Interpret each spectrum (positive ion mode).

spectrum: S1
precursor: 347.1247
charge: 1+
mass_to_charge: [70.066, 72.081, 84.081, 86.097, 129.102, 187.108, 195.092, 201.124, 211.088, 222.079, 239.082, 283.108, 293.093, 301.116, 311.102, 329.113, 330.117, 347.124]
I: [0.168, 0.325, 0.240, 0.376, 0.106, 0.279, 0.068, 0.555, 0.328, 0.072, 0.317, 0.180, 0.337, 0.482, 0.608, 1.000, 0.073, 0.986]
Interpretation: Best ion formula, uncertain: C17H19N2O6+. It comes off at 2.2 min.
Candidates for C17H18N2O6 [M+H]+, with the chance of each: O=C(O)c1cc2c([nH]c3ccccc32)c(C(O)CC(O)C(O)CO)n1 (in silico) 0.11 | other 0.89
Peak formulas, by exact mass: 347.124 C17H19N2O6+ precursor | 329.113 C17H17N2O5+ (loss of H2O) | 311.102 C17H15N2O4+ (loss of 2 H2O) | 293.093 C17H13N2O3+ (loss of 3 H2O) | 283.108 C16H15N2O3+ (loss of CH2O2 + H2O) | 239.082 C14H11N2O2+ | 195.092 C13H11N2+ | 129.102 C6H13N2O+ | 86.097 C5H12N+ | 84.081 C5H10N+ | 72.081 C4H10N+ | 70.066 C4H8N+

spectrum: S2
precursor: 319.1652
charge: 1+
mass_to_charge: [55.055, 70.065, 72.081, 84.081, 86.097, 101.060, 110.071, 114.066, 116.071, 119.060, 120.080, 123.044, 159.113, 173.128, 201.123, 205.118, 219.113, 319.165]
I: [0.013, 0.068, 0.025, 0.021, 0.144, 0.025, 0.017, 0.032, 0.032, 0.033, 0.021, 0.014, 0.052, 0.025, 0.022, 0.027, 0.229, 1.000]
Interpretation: Best ion formula, uncertain: C17H23N2O4+. Another ion of the same compound would help confirm this. It comes off at 2.3 min.
Peak formulas, by exact mass: 319.165 C17H23N2O4+ precursor | 219.113 C12H15N2O2+ | 205.118 C8H17N2O4+ | 201.123 C9H17N2O3+ | 173.128 C8H17N2O2+ | 159.113 C7H15N2O2+ | 123.044 C7H7O2+ | 120.080 C8H10N+ | 119.060 C7H7N2+ | 116.071 C5H10NO2+ | 101.060 C5H9O2+ | 86.097 C5H12N+ | 84.081 C5H10N+ | 72.081 C4H10N+ | 70.065 C4H8N+ | 55.055 C4H7+

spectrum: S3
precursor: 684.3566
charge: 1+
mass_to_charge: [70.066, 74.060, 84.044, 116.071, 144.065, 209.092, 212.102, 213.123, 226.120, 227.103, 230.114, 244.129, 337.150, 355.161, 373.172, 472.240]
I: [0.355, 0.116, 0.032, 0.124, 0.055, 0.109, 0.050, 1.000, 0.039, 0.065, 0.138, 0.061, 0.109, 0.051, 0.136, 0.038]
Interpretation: Likely formula C30H49N7O11 ([M+H]+, ion C30H50N7O11+). It comes off at 2.3 min.
Candidates for C30H49N7O11 [M+H]+, with the chance of each: CC(=O)NC(C(=O)NC(C(=O)NC(CCC(N)=O)C(=O)NC(C(=O)N1CCCC1C(=O)N1CCCC1C(=O)O)C(C)C)C(C)O)C(C)O (in silico) 0.20 | other 0.80
Peak formulas, by exact mass: 244.129 C10H18N3O4+ | 230.114 C9H16N3O4+ | 213.123 C10H17N2O3+ | 209.092 C10H13N2O3+ | 144.065 C6H10NO3+ | 116.071 C5H10NO2+ | 74.060 C3H8NO+ | 70.066 C4H8N+

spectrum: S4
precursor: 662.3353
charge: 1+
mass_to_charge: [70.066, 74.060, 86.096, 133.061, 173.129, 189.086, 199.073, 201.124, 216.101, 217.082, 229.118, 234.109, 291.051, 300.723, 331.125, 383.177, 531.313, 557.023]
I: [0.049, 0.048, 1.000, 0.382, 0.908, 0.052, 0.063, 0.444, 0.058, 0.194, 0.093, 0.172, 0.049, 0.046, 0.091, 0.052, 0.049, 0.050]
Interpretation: Likely formula C27H47N7O12 ([M+H]+, ion C27H48N7O12+). It comes off at 2.3 min.
Peak formulas, by exact mass: 383.177 C13H27N4O9+ | 234.109 C8H16N3O5+ | 229.118 C10H17N2O4+ | 201.124 C9H17N2O3+ | 199.073 C9H7N6+ | 189.086 C7H13N2O4+ | 173.129 C8H17N2O2+ | 133.061 C4H9N2O3+ | 86.096 C5H12N+ | 74.060 C3H8NO+ | 70.066 C4H8N+

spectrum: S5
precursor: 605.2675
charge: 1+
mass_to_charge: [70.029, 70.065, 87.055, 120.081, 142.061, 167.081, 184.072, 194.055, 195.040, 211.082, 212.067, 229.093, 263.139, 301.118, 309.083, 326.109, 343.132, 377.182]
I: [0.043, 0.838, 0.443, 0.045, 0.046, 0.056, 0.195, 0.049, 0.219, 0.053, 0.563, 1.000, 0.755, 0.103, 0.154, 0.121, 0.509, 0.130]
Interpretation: Likely formula C26H36N8O9 ([M+H]+, ion C26H37N8O9+). It comes off at 2.4 min.
Candidates for C26H36N8O9 [M+H]+, with the chance of each: NC(=O)CC(N)C(=O)NC(CC(N)=O)C(=O)NC(CC(N)=O)C(=O)N1CCCC1C(=O)NC(Cc1ccccc1)C(=O)O (in silico) 0.22 | other 0.78
Peak formulas, by exact mass: 326.109 C12H16N5O6+ | 301.118 C16H17N2O4+ | 263.139 C14H19N2O3+ | 229.093 C8H13N4O4+ | 212.067 C8H10N3O4+ | 195.040 C8H7N2O4+ | 194.055 C8H8N3O3+ | 184.072 C7H10N3O3+ | 167.081 C8H11N2O2+ | 142.061 C5H8N3O2+ | 120.081 C8H10N+ | 87.055 C3H7N2O+ | 70.065 C4H8N+ | 70.029 C3H4NO+

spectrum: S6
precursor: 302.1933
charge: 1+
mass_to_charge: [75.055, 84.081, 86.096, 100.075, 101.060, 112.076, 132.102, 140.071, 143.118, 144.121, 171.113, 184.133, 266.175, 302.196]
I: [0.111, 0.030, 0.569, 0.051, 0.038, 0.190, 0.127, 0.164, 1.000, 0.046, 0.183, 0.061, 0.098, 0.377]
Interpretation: Low-mass fragments fit 143.118 C7H15N2O+, 132.102 C6H14NO2+, 86.096 C5H12N+, 75.055 C2H7N2O+. It comes off at 2.6 min.

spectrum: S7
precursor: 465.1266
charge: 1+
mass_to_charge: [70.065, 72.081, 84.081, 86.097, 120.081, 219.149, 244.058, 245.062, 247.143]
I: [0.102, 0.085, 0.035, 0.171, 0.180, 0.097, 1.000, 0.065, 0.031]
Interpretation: Low-mass fragments fit 120.081 C8H10N+, 86.097 C5H12N+, 72.081 C4H10N+, 70.065 C4H8N+. Ranked ion formulas (unconfirmed): C22H22N2NaO8+ (score 0.36, explains 76%); C18H26ClN2O10+ (score 0.09, explains 80%). It comes off at 2.7 min.

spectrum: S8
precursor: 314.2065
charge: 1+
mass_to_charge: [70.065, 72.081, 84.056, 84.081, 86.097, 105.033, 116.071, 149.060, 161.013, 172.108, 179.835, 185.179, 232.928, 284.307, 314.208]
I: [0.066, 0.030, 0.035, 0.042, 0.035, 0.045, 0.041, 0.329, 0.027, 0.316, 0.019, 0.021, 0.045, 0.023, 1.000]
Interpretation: Best ion formula, uncertain: C15H28N3O4+. A better scan would help confirm this. It comes off at 2.8 min.
Candidates for C15H27N3O4 [M+H]+, with the chance of each: CC(C)=CCCC(C(=O)O)C1CN(CC(O)CCO)C(=N)N1 0.28 | other 0.72
Peak formulas, by exact mass: 314.208 C15H28N3O4+ precursor | 172.108 C7H14N3O2+ | 149.060 C9H9O2+ | 116.071 C5H10NO2+ | 105.033 C7H5O+ | 86.097 C5H12N+ | 84.081 C5H10N+ | 84.056 C3H6N3+ | 72.081 C4H10N+ | 70.065 C4H8N+

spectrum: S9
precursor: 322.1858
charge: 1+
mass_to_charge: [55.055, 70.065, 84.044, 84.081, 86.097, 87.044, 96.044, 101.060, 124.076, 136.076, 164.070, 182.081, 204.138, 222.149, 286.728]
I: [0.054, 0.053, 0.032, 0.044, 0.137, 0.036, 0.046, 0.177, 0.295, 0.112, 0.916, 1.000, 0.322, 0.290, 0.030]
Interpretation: Low-mass fragments fit 136.076 C8H10NO+, 101.060 C5H9O2+, 86.097 C5H12N+, 70.065 C4H8N+, 55.055 C4H7+. Ranked ion formulas (unconfirmed): C14H28NO7+ (score 0.36, explains 76%). It comes off at 2.8 min.

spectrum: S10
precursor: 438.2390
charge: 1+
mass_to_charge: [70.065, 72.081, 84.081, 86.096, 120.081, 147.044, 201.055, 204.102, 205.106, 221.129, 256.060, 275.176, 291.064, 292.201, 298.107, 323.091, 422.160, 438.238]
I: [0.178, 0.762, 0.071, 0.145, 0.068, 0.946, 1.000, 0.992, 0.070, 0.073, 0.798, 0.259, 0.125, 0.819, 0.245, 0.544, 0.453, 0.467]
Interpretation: Likely Dicoumaroyl Spermidine, O=C(C=Cc1ccc(O)cc1)NCCCCNCCCNC(=O)C=Cc1ccc(O)cc1 or a close isomer (C25H31N3O4, [M+H]+). It comes off at 3.0 min.
Candidates for C25H31N3O4 [M+H]+, with the chance of each: Dicoumaroyl Spermidine, O=C(C=Cc1ccc(O)cc1)NCCCCNCCCNC(=O)C=Cc1ccc(O)cc1 0.41 | O=C1CC(c2ccc(O)cc2)NCCCN(C(=O)C=Cc2ccc(O)cc2)CCCCN1 0.10 | other 0.49
Peak formulas, by exact mass: 438.238 C25H32N3O4+ precursor | 298.107 C17H16NO4+ | 292.201 C16H26N3O2+ | 275.176 C16H23N2O2+ | 256.060 C14H10NO4+ | 221.129 C12H17N2O2+ | 204.102 C12H14NO2+ | 201.055 C12H9O3+ | 147.044 C9H7O2+ | 120.081 C8H10N+ | 86.096 C5H12N+ | 84.081 C5H10N+ | 72.081 C4H10N+ | 70.065 C4H8N+

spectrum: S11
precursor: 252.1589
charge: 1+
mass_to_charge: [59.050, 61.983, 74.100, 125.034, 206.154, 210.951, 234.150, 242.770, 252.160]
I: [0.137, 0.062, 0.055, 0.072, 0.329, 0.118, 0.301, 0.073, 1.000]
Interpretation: Likely formula C14H21NO3 ([M+H]+, ion C14H22NO3+). It comes off at 3.1 min.
Candidates for C14H21NO3 [M+H]+, with the chance of each: CC(C)CC(NCCc1ccc(O)cc1)C(=O)O 0.10 | 8-(5-hydroxy-6-methyl-2-pyridinyl)octanoic acid, Cc1nc(CCCCCCCC(=O)O)ccc1O 0.06 | 2-[(2-hydroxy-2-phenylethyl)amino]-4-methylpentanoic acid, CC(C)CC(NCC(O)c1ccccc1)C(=O)O 0.05 | other 0.79
Peak formulas, by exact mass: 252.160 C14H22NO3+ precursor | 234.150 C14H20NO2+ (loss of H2O) | 206.154 C13H20NO+ (loss of CH2O2) | 59.050 C3H7O+

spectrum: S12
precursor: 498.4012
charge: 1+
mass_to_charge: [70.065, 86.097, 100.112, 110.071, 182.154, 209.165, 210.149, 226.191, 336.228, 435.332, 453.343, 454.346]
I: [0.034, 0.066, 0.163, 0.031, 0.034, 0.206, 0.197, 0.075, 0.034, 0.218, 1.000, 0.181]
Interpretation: Best ion formula, uncertain: C25H56NO8+. This spectrum alone may not be enough to confirm it. It comes off at 3.1 min.
Candidates for C25H52O8 [M+NH4]+, with the chance of each: CCCCCCCCCCCOCCOCCOCCOCCOCCOCCOCCO 0.35 | other 0.65
Peak formulas, by exact mass: 453.343 C23H49O8+ (loss of C2H7N) | 435.332 C23H47O7+ (loss of C2H9NO) | 210.149 C12H20NO2+

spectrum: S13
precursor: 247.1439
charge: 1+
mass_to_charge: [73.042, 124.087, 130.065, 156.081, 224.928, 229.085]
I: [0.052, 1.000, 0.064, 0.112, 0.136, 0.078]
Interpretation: Losses from the precursor: C3H9NO2 to 156.081. Low-mass fragments fit 156.081 C11H10N+, 130.065 C9H8N+. It comes off at 3.1 min.

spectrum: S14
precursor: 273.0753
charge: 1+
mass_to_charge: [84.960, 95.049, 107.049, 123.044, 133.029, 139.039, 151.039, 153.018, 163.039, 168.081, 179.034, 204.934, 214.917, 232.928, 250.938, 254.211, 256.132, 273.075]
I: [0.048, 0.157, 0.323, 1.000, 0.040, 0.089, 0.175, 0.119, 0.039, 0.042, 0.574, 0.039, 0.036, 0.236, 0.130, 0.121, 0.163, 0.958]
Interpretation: Tentatively BIDD:ER0071, O=C1c2c(O)cc(O)cc2OCC1c1ccc(O)cc1 or a related isomer (C15H12O5, [M+H]+). It comes off at 3.3 min.
Candidates for C15H12O5 [M+H]+, with the chance of each: BIDD:ER0071, O=C1c2c(O)cc(O)cc2OCC1c1ccc(O)cc1 0.30 | 6-Hydroxydihydrodaidzein, O=C1c2cc(O)c(O)cc2OCC1c1ccc(O)cc1 0.18 | 8-Hydroxydihydrodaidzein, O=C1c2ccc(O)c(O)c2OCC1c1ccc(O)cc1 0.05 | 7,8-dihydroxy-3-(4-hydroxyphenyl)-3,4-dihydrochromen-2-one, O=C1Oc2c(ccc(O)c2O)CC1c1ccc(O)cc1 0.04 | other 0.43
Peak formulas, by exact mass: 273.075 C15H13O5+ precursor | 179.034 C9H7O4+ (loss of C6H6O) | 153.018 C7H5O4+ | 151.039 C8H7O3+ | 139.039 C7H7O3+ | 133.029 C8H5O2+ | 123.044 C7H7O2+ | 107.049 C7H7O+ | 95.049 C6H7O+

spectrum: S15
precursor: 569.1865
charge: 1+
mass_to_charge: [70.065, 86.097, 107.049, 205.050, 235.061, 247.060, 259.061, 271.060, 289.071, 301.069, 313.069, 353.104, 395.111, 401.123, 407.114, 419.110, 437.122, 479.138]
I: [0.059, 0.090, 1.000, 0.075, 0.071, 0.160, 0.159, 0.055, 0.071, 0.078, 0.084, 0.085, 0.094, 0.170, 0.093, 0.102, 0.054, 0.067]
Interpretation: Likely formula C26H32O14 ([M+H]+, ion C26H33O14+). It comes off at 3.3 min.
Peak formulas, by exact mass: 479.138 C19H27O14+ (loss of C7H6) | 437.122 C24H21O8+ | 407.114 C23H19O7+ | 401.123 C21H21O8+ | 313.069 C17H13O6+ | 289.071 C15H13O6+ | 271.060 C15H11O5+ | 259.061 C14H11O5+ | 247.060 C13H11O5+ | 235.061 C12H11O5+ | 205.050 C11H9O4+ | 107.049 C7H7O+

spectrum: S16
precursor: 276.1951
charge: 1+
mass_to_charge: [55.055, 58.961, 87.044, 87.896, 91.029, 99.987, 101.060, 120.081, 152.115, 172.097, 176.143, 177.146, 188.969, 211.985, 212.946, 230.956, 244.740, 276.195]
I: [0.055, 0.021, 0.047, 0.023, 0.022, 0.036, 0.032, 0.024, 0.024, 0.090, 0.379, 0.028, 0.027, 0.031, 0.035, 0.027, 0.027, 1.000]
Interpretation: Best ion formula, uncertain: C17H26NO2+. A better scan would help confirm this. It comes off at 3.5 min.
Peak formulas, by exact mass: 276.195 C17H26NO2+ precursor | 176.143 C12H18N+ | 120.081 C8H10N+ | 101.060 C5H9O2+ | 87.044 C4H7O2+ | 55.055 C4H7+

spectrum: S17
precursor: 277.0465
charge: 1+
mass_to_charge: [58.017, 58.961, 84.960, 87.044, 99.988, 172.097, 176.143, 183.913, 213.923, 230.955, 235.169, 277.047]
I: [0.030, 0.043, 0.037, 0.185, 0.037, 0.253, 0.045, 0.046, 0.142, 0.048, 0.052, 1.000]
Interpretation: Best ion formula, uncertain: C15H10NaO4+. Another ion of the same compound would help confirm this. It comes off at 3.7 min.

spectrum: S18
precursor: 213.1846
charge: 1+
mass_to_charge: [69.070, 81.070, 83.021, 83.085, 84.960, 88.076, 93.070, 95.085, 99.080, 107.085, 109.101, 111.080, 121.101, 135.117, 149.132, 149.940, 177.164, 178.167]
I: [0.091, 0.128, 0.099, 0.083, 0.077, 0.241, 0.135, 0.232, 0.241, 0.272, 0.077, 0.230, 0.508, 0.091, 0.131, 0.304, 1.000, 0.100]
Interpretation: Best ion formula, uncertain: C13H25O2+. This spectrum alone may not be enough to confirm it. It comes off at 3.7 min.
Peak formulas, by exact mass: 177.164 C13H21+ (loss of 2 H2O) | 149.132 C11H17+ (loss of C2H8O2) | 135.117 C10H15+ (loss of C3H10O2) | 111.080 C7H11O+ | 109.101 C8H13+ | 107.085 C8H11+ | 99.080 C6H11O+ | 95.085 C7H11+ | 93.070 C7H9+ | 83.085 C6H11+ | 81.070 C6H9+ | 69.070 C5H9+

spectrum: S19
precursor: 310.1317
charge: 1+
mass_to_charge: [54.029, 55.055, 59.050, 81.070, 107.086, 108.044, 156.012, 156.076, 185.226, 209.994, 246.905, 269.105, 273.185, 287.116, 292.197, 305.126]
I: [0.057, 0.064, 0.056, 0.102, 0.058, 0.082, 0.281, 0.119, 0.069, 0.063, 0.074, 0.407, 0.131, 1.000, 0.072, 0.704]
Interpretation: Low-mass fragments fit 156.076 C6H10N3O2+, 108.044 C6H6NO+, 81.070 C6H9+, 59.050 C3H7O+, 55.055 C4H7+. It comes off at 4.4 min.

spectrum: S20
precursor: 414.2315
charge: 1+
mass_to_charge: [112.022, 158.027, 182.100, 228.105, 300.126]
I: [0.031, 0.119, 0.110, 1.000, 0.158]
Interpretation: Ranked ion formulas (unconfirmed): C21H36NO5S+ (score 0.43, explains 77%). It comes off at 4.6 min.

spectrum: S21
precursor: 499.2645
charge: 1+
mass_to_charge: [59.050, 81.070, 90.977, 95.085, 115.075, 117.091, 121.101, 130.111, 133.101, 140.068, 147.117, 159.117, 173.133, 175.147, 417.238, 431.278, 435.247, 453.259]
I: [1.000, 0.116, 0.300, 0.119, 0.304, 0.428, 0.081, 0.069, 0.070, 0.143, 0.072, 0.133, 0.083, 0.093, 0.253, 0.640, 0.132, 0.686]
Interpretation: Losses from the precursor: CH2O2 to 453.259. Low-mass fragments fit 173.133 C13H17+, 159.117 C12H15+, 147.117 C11H15+, 133.101 C10H13+, 121.101 C9H13+, 117.091 C6H13O2+, 115.075 C6H11O2+, 95.085 C7H11+, 81.070 C6H9+, 59.050 C3H7O+. It comes off at 4.7 min.

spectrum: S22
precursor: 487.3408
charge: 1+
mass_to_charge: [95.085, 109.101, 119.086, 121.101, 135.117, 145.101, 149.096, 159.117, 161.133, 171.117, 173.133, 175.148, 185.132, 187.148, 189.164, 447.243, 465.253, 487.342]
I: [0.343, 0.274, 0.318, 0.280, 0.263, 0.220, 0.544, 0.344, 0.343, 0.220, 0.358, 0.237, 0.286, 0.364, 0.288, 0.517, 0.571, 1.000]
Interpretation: Likely formula C30H46O5 ([M+H]+, ion C30H47O5+). It comes off at 5.0 min.
Peak formulas, by exact mass: 487.342 C30H47O5+ precursor | 189.164 C14H21+ | 187.148 C14H19+ | 185.132 C14H17+ | 175.148 C13H19+ | 173.133 C13H17+ | 171.117 C13H15+ | 161.133 C12H17+ | 159.117 C12H15+ | 149.096 C10H13O+ | 145.101 C11H13+ | 135.117 C10H15+ | 121.101 C9H13+ | 119.086 C9H11+ | 109.101 C8H13+ | 95.085 C7H11+

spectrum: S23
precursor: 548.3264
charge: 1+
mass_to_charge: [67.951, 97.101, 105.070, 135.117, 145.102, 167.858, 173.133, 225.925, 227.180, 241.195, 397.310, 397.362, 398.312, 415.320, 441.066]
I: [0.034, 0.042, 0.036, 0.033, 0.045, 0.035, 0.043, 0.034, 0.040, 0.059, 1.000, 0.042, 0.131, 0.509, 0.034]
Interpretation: Best ion formula, uncertain: C27H50NO8S+. It comes off at 5.0 min.

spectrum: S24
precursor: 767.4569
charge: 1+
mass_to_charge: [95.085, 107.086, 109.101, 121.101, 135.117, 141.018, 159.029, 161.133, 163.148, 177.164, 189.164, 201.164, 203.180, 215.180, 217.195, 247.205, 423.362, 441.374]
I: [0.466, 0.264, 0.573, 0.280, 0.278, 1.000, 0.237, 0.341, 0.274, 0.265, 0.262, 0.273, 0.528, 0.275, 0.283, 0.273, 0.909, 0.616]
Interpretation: Likely Soyasaponin IV, CC1(C)CC(O)C2(C)CCC3(C)C(=CCC4C5(C)CCC(OC6OC(C(=O)O)C(O)C(O)C6OC6OCC(O)C(O)C6O)C(C)(CO)C5CCC43C)C2C1 or a close isomer (C41H66O13, [M+H]+). It comes off at 5.2 min.
Candidates for C41H66O13 [M+H]+, with the chance of each: Soyasaponin IV, CC1(C)CC(O)C2(C)CCC3(C)C(=CCC4C5(C)CCC(OC6OC(C(=O)O)C(O)C(O)C6OC6OCC(O)C(O)C6O)C(C)(CO)C5CCC43C)C2C1 0.17 | other 0.83
Peak formulas, by exact mass: 441.374 C30H49O2+ | 423.362 C30H47O+ | 247.205 C17H27O+ | 217.195 C16H25+ | 215.180 C16H23+ | 203.180 C15H23+ | 201.164 C15H21+ | 189.164 C14H21+ | 177.164 C13H21+ | 163.148 C12H19+ | 161.133 C12H17+ | 159.029 C6H7O5+ | 141.018 C6H5O4+ | 135.117 C10H15+ | 121.101 C9H13+ | 109.101 C8H13+ | 107.086 C8H11+ | 95.085 C7H11+

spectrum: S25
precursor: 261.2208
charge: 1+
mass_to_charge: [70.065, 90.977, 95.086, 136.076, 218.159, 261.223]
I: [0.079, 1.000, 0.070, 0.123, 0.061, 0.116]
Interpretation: The ion is C18H29O+. A better scan would help confirm this. Much of the strong signal is not assigned to this ion. It comes off at 5.4 min.

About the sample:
Organism: Mus musculus
Instrument: Q Exactive
Preparation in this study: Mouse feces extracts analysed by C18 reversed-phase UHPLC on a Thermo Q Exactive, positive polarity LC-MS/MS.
Material: feces
Genotype: Fpr1 knockout
Medium: normal chow diet
Project: SEED - Fpr1
